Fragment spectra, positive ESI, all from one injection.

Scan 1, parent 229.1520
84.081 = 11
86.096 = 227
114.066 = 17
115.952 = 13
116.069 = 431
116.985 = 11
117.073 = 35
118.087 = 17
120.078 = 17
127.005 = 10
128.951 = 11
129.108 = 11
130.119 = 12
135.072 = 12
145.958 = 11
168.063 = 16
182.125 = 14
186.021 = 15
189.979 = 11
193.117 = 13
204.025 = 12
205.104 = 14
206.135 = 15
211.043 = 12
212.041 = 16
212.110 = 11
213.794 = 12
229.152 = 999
Ion C11H21N2O3+, likely [M+H]+ of C11H20N2O3; structure open. This scan alone may not settle the call. RT = 1.9 min.
Possible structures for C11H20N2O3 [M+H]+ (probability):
H-Ile-Pro-OH, CCC(C)C(N)C(=O)N1CCCC1C(=O)O, p=0.17
Leucylproline, CC(C)CC(N)C(=O)N1CCCC1C(=O)O, p=0.13
none of these, p=0.70

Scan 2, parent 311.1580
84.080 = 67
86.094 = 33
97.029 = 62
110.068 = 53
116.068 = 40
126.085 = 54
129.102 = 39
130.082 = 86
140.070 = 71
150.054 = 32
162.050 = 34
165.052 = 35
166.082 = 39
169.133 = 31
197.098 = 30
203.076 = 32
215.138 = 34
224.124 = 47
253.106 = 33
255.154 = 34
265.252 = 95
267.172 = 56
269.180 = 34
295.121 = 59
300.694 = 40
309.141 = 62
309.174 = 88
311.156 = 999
Tentative composition C15H23N2O5+. This scan alone may not settle the call. RT = 1.9 min

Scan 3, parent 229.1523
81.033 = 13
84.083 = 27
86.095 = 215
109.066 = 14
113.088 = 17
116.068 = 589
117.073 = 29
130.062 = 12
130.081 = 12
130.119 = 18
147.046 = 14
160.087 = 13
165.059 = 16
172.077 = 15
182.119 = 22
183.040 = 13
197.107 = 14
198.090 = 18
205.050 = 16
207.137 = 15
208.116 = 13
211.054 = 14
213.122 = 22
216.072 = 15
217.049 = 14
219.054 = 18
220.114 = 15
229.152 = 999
Ion C11H21N2O3+, likely [M+H]+ of C11H20N2O3; structure open. This scan alone may not settle the call. RT = 1.9 min.
Possible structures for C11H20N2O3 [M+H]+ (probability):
H-Ile-Pro-OH, CCC(C)C(N)C(=O)N1CCCC1C(=O)O, p=0.17
Leucylproline, CC(C)CC(N)C(=O)N1CCCC1C(=O)O, p=0.13
none of these, p=0.70

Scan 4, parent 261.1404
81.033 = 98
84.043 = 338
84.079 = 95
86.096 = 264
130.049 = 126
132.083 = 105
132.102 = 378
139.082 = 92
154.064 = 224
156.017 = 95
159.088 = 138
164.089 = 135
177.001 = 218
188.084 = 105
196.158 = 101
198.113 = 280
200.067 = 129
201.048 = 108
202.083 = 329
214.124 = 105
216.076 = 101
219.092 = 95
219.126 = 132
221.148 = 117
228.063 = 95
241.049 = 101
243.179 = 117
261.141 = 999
Neutral losses: C3H6 to 219.092. Small ions: 86.096 C5H12N+, 84.079 C5H10N+. No formula scored well. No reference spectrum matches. RT = 1.9 min

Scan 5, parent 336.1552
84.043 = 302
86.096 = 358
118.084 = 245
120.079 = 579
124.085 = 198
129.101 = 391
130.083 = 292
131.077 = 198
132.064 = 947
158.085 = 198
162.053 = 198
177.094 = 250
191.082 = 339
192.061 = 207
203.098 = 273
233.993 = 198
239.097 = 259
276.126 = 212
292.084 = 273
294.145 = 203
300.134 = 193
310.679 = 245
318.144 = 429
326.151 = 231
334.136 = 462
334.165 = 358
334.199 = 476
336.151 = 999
Neutral losses: H2O to 318.144. Tentative composition C16H22N3O5+. This scan alone may not settle the call. RT = 2.0 min

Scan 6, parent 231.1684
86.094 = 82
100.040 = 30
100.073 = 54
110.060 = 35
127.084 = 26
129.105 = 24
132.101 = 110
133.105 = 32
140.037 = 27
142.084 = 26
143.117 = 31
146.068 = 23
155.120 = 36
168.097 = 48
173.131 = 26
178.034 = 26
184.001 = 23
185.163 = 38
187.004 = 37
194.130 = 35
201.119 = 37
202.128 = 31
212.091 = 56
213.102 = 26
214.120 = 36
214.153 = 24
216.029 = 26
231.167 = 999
Neutral losses: CH2O2 to 185.163. Ion formula C11H23N2O3+; adduct and structure open. This scan alone may not settle the call. RT = 2.0 min

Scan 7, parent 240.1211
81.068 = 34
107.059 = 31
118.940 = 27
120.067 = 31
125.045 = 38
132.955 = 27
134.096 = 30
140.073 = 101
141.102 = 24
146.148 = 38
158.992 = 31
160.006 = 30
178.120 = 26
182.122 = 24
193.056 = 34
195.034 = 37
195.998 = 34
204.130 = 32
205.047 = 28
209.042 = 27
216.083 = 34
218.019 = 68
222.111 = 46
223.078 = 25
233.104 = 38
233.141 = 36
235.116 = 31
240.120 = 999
Tentative composition C12H18NO4+. This scan alone may not settle the call. RT = 2.0 min

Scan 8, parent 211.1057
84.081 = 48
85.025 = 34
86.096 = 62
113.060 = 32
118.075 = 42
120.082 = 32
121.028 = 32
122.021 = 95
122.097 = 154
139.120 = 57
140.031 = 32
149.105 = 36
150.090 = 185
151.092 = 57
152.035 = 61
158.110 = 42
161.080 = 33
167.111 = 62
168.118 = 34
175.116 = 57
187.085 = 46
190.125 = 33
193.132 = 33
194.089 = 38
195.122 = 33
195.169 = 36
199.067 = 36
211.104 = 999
Ion formula C10H15N2O3+; adduct and structure open. This scan alone may not settle the call. RT = 2.0 min

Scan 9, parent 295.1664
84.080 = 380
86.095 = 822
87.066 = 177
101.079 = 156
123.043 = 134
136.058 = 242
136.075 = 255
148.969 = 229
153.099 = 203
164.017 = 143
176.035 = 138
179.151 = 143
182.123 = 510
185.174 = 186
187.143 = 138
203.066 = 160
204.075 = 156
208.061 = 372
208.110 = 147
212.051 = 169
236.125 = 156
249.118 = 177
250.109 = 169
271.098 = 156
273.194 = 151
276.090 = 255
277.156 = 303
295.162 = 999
Ion formula C15H23N2O4+; adduct and structure open. This scan alone may not settle the call. RT = 2.0 min

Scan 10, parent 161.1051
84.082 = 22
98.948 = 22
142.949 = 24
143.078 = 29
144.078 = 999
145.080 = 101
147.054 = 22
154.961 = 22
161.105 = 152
Neutral losses: NH3 to 144.078. Tentative composition C8H14N2Na+. This ion alone may not settle the call. RT = 2.0 min

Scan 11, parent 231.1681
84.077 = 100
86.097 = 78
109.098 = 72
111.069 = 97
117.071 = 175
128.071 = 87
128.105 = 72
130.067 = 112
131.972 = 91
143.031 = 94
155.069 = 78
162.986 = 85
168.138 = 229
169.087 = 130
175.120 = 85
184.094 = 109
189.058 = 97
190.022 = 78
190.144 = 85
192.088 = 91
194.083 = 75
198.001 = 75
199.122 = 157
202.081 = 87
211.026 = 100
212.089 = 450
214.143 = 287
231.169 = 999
Tentative composition C11H23N2O3+. This scan alone may not settle the call. RT = 2.0 min

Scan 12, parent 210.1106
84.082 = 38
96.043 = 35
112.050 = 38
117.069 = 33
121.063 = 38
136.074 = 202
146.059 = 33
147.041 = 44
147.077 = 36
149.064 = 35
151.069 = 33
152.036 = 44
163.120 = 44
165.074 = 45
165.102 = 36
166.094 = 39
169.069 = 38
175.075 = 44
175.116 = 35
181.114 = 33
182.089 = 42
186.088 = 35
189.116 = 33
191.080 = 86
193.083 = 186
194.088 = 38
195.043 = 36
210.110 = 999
Neutral losses: NH3 to 193.083. Tentative composition C11H16NO3+. RT = 2.0 min

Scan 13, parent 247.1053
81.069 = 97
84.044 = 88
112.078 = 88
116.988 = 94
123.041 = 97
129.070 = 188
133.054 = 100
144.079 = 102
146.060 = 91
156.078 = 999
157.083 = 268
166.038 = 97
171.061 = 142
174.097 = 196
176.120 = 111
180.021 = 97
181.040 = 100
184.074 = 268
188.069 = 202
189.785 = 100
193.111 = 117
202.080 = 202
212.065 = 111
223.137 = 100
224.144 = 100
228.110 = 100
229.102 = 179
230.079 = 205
Small ions: 144.079 C10H10N+, 84.044 C4H6NO+, 81.069 C6H9+. Ranked ion formulas (unconfirmed): C13H15N2O3+, score 0.77. If right, neutral C13H14N2O3, [M+H]+. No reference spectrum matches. RT = 2.0 min

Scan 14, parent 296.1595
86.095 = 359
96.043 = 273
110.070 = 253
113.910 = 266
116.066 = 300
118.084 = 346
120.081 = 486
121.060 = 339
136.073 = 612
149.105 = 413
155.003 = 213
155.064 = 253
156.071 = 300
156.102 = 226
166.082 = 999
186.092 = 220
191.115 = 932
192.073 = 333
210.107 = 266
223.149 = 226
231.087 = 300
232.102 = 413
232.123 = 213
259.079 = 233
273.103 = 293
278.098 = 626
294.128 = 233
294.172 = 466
Small ions: 118.084 C5H12NO2+, 86.095 C5H12N+. No formula scored well. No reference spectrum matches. RT = 2.0 min

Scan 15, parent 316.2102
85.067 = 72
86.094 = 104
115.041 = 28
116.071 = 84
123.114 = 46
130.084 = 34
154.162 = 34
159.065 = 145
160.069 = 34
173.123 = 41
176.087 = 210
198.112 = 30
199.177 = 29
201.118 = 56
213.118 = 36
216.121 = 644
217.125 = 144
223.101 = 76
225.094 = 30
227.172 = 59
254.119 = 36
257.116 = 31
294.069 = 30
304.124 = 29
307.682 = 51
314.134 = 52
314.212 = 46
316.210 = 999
Ion C16H30NO5+, likely [M+H]+ of C16H29NO5; structure open. Likely class: Fatty Acyls. RT = 2.1 min.
Possible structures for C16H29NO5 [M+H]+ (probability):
COC(=O)CCC(=O)OCCN1C(C)(C)CC(O)CC1(C)C, p=0.38
C=C(CC(=O)OC)OOCCN1C(C)(C)CC(O)CC1(C)C, p=0.17
none of these, p=0.45

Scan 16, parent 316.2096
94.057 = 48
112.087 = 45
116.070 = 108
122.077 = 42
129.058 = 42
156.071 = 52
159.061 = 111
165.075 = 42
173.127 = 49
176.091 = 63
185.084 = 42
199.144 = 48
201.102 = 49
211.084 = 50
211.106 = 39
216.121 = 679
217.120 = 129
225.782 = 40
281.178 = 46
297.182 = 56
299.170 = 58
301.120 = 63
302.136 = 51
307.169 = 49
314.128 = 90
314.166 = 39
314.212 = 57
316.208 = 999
Tentative composition C16H30NO5+. This scan alone may not settle the call. RT = 2.1 min.
Possible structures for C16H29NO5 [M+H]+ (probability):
COC(=O)CCC(=O)OCCN1C(C)(C)CC(O)CC1(C)C, p=0.28
C=C(CC(=O)OC)OOCCN1C(C)(C)CC(O)CC1(C)C, p=0.06
none of these, p=0.66

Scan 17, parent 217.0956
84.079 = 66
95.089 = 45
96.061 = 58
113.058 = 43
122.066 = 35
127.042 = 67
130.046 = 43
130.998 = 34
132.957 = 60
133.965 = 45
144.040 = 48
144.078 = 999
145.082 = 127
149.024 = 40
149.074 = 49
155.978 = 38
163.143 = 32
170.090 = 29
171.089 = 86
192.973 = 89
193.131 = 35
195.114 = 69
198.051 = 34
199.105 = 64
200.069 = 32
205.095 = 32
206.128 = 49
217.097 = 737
Small ions: 84.079 C5H10N+. Ranked ion formulas (unconfirmed): C12H13N2O2+, score 0.84. If right, neutral C12H12N2O2, [M+H]+. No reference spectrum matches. RT = 2.1 min

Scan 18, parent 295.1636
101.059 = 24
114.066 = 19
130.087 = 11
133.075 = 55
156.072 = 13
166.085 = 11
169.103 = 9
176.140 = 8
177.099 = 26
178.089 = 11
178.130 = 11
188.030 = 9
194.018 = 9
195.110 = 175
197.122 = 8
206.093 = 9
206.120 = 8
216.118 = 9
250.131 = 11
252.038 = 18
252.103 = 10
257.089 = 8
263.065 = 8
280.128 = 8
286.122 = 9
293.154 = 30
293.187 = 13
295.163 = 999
Tentative composition C15H23N2O4+. RT = 2.1 min.
Possible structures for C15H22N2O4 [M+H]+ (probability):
CC(C)(C)OC(=O)NC(CO)C(=O)NCc1ccccc1, p=0.15
none of these, p=0.85

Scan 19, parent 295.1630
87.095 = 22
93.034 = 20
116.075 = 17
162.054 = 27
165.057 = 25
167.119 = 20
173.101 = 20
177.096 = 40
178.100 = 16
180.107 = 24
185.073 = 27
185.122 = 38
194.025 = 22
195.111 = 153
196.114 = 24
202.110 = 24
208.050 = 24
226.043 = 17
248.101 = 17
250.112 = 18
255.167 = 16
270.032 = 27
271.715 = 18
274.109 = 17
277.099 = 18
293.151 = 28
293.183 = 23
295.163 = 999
Tentative composition C15H23N2O4+. This scan alone may not settle the call. RT = 2.1 min

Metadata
Sample origin: Mus musculus
Acquired on: maXis
Preparation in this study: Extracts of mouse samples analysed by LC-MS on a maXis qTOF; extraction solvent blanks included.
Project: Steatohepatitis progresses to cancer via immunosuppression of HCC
